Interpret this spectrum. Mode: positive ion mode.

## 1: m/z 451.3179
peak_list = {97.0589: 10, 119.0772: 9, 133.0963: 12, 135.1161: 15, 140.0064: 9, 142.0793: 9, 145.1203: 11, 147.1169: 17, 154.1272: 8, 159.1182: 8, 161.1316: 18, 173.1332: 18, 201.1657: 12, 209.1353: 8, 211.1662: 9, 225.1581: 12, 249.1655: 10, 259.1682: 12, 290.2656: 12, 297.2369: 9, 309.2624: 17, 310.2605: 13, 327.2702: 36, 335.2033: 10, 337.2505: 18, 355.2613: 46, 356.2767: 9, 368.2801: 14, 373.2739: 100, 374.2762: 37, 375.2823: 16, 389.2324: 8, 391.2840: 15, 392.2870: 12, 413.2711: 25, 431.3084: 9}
Small ions: 173.1332 C13H17+, 161.1316 C12H17+, 147.1169 C11H15+, 135.1161 C10H15+, 133.0963 C5H13N2O2+. No formula scored well. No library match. Eluted at 3.7 min.
